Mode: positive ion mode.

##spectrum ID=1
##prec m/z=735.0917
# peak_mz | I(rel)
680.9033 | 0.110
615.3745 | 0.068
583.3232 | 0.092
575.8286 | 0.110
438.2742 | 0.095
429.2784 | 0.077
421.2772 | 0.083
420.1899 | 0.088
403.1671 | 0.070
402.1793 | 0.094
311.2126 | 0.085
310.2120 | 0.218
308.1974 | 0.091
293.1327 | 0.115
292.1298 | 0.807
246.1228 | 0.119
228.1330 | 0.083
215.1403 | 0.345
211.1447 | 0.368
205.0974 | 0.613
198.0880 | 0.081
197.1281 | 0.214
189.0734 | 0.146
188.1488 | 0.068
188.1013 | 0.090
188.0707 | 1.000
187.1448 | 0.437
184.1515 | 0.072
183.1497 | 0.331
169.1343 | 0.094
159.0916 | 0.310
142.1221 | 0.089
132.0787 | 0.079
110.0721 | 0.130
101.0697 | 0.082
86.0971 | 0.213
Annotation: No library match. Formula: undetermined. Small ions: 159.0916 C10H11N2+, 142.1221 C8H16NO+. Often a marker: 159.0916 (tryptophan immonium); isomers are possible. Eluted at 5.1 min.

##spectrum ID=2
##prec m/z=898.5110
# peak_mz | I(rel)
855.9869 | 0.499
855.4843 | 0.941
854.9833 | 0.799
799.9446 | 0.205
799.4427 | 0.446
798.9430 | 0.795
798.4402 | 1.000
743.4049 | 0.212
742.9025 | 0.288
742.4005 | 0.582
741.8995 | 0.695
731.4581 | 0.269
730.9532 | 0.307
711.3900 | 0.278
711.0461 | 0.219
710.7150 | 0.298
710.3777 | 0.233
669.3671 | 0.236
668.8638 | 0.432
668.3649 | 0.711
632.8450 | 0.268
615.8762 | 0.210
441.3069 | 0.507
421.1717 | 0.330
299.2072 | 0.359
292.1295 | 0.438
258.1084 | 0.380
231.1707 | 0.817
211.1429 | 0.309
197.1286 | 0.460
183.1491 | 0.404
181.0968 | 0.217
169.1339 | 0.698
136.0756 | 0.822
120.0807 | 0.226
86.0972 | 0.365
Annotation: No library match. Formula: undetermined. Small ions: 169.1339 C9H17N2O+, 136.0756 C8H10NO+, 120.0807 C8H10N+. Often a marker: 136.0756 (tyrosine immonium), 120.0807 (phenylalanine immonium); isomers are possible. Eluted at 5.1 min.

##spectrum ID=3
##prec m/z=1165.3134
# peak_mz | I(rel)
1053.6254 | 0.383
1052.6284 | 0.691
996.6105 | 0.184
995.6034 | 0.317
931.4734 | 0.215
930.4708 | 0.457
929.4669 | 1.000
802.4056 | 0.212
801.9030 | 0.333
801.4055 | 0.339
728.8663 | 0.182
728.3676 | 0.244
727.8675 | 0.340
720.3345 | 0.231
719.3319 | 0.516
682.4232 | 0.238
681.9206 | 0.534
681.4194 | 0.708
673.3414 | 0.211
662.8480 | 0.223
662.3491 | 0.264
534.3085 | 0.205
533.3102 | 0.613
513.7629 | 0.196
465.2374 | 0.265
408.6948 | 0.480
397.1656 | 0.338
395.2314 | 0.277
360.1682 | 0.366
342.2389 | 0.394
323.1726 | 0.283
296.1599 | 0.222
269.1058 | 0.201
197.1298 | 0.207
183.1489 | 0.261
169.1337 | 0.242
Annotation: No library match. Formula: undetermined. Small ions: 169.1337 C9H17N2O+. Eluted at 5.1 min.

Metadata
Source given for the study: food fermentation metagenome
Acquired on: maXis
Preparation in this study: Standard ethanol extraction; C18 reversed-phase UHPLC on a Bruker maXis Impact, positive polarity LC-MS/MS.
Study design: Untargeted metabolomics of a wide range of commercial cheeses from the Global FoodOmics project, extracted with ethanol. The design compares cheese types and styles, with blanks and standards as controls.
Material: gouda cheese
Food category: Cheese_sheep_hard
Extract: ethanol
Method: C18 RP-UHPLC, positive, maXis Impact
Dataset: GFOP - Food - Plate7 cheese
Tags: Global FoodOmics Food cheese untargeted
MassIVE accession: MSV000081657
